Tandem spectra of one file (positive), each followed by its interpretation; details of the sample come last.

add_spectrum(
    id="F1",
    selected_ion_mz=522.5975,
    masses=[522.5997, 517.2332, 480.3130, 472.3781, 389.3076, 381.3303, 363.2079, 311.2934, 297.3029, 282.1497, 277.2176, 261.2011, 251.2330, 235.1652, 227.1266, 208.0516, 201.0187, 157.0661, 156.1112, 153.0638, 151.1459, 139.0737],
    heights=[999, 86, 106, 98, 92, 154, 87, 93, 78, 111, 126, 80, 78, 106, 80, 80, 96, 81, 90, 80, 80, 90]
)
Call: Ion formula probably C36H76N+. RT 544 s.

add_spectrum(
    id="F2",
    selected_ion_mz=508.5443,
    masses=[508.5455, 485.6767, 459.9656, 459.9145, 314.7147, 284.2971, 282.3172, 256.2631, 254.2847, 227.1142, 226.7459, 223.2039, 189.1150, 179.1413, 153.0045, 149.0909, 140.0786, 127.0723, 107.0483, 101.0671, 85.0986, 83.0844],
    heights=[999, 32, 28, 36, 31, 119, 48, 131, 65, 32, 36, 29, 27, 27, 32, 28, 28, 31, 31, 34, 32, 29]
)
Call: Ion formula probably C34H70NO+. A better scan would help confirm this. RT 566 s.

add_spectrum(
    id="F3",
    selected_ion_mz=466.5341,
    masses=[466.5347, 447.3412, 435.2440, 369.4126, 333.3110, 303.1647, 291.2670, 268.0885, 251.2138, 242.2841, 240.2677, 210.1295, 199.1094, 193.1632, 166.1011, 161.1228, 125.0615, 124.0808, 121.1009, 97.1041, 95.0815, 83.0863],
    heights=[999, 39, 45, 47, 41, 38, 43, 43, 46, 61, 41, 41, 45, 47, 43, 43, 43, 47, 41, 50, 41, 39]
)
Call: Ion formula probably C32H68N+. RT 579 s.

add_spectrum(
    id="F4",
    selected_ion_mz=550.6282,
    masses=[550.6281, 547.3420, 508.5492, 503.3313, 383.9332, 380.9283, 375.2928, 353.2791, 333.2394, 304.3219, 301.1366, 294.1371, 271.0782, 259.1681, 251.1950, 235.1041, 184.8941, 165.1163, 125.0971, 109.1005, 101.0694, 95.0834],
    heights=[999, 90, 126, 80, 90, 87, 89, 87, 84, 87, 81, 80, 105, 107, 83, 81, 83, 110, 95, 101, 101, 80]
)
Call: Ion formula probably C38H80N+. RT 581 s.

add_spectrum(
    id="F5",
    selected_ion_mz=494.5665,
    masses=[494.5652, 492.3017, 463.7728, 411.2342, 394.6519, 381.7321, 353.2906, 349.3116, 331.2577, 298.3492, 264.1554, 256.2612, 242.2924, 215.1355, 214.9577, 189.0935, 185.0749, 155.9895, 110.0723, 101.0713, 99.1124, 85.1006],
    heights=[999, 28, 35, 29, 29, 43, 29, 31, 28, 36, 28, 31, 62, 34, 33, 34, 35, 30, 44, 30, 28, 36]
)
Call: Ion formula probably C34H72N+. RT 543 s.

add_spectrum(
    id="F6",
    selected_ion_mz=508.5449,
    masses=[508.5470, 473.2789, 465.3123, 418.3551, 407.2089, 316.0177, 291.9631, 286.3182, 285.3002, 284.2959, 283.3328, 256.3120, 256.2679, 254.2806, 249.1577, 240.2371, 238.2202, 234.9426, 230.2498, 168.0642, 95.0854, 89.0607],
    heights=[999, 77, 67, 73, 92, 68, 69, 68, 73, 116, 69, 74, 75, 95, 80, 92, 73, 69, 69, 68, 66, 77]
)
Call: Ion formula probably C34H70NO+. RT 542 s.

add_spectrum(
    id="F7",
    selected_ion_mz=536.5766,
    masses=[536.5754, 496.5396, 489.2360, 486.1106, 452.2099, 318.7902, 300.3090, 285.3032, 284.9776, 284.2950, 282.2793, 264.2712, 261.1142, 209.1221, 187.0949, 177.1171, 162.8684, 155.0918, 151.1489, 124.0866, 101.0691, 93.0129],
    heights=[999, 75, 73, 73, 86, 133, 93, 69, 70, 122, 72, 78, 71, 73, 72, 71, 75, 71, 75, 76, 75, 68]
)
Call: Ion formula probably C36H74NO+. A better scan would help confirm this. RT 586 s.

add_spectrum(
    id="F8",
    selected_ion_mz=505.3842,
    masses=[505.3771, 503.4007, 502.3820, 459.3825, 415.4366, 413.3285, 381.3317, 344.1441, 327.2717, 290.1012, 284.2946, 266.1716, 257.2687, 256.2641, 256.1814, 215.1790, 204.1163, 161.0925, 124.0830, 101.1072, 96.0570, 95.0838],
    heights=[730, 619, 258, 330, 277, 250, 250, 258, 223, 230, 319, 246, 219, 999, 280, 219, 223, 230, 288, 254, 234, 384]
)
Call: Low-mass fragments fit 101.1072 C5H13N2+. RT 590 s.

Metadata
Instrument: maXis
Sample: run type: blank
Project: Bicarbonate and Pseudomonas 3D
